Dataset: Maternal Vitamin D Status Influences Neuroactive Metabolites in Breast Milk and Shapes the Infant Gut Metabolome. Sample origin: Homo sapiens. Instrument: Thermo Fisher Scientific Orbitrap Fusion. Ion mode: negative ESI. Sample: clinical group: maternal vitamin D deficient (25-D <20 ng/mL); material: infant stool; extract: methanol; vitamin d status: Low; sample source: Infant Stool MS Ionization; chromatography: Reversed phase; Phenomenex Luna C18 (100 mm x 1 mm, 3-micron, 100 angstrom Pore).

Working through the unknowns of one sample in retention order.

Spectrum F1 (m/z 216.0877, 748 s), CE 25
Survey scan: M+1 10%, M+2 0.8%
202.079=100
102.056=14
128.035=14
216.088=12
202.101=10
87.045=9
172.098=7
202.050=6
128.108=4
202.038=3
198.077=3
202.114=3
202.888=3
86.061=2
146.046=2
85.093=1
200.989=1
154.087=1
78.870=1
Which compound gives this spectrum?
The ion is C9H14NO5-. Some main peaks are unassigned, so the spectrum may be mixed.

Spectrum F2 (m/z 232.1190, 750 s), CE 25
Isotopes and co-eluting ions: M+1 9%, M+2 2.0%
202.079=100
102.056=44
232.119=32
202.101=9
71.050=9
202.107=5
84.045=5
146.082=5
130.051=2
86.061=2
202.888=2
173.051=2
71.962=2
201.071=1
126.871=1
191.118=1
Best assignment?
Best ion formula, uncertain: C10H18NO5-. Some main peaks are unassigned, so the spectrum may be mixed.

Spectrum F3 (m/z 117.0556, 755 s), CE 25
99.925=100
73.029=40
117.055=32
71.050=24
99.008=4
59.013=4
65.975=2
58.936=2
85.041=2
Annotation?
Best ion formula, uncertain: C5H9O3-. The call may need more than this one scan. The spectrum may be mixed.

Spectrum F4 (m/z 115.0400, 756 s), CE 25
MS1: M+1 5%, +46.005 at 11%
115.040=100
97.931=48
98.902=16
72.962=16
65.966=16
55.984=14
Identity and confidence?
The ion is C5H7O3-.

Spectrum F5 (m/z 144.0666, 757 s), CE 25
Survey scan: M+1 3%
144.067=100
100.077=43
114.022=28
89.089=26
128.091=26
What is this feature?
The ion is C6H10NO3-.

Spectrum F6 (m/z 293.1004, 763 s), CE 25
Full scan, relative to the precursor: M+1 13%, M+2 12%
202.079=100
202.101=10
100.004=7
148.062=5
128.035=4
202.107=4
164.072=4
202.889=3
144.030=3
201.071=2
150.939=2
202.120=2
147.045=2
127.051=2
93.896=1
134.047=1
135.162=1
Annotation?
Formula candidates: C19H17OS- (score 0.22, explains 27%).

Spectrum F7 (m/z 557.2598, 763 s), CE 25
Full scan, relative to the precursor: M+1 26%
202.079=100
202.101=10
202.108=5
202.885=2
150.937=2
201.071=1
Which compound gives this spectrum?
Formula candidates: C22H46N4O6PS2- (score 0.48, explains 92%).

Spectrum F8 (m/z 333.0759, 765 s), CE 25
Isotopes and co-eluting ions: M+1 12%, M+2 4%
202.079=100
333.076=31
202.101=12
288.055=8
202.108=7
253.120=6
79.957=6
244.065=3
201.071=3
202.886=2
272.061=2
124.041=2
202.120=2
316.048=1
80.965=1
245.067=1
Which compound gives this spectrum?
Formula candidates: C14H14N4O4P- (score 0.24, explains 42%).

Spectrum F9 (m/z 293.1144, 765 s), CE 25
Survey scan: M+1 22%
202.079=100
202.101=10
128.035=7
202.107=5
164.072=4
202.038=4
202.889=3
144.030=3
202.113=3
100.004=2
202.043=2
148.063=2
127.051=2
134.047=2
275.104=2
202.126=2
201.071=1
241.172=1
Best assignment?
The ion is C14H17N2O5-. Some main peaks are unassigned, so the spectrum may be mixed.

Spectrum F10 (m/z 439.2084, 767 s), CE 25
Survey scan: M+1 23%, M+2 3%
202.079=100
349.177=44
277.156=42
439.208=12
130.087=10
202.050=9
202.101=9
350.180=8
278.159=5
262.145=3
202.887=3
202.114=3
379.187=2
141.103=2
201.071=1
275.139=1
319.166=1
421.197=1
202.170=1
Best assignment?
Mass differences fit C6H10O5 to 277.156.

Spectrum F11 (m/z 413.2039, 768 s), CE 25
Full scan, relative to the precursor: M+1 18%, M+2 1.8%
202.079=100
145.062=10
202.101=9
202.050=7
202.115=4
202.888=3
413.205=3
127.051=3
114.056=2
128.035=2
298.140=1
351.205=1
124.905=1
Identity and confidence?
Formula candidates: C18H29N4O7- (score 0.43, explains 62%).

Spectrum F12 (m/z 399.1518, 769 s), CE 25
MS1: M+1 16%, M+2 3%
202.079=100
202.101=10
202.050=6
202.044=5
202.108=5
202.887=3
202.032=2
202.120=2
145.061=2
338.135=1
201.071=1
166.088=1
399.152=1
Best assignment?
Formula candidates: C16H23N4O8- (score 0.54, explains 76%). If right, neutral C16H24N4O8, [M-H]-.

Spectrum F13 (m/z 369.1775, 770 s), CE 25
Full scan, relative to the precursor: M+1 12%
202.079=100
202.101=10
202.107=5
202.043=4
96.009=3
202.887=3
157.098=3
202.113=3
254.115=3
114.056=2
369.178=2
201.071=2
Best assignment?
Formula candidates: C16H25N4O6- (score 0.10, explains 70%).

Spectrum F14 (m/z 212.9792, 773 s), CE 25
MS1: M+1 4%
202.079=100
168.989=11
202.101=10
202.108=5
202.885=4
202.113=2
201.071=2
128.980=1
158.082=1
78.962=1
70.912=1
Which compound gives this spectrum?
The ion is C4F7O2-. Some main peaks are unassigned, so the spectrum may be mixed.

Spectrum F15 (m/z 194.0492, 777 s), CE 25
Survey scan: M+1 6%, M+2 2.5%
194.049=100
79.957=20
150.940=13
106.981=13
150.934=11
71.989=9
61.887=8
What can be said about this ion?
[M-H]- of C6H13NO4S; best candidate, uncertain: MES, O=S(=O)(O)CCN1CCOCC1.

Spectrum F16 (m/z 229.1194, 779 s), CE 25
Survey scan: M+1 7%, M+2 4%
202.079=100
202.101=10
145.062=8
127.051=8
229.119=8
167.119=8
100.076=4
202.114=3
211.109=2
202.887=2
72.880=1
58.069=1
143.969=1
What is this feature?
No annotation.
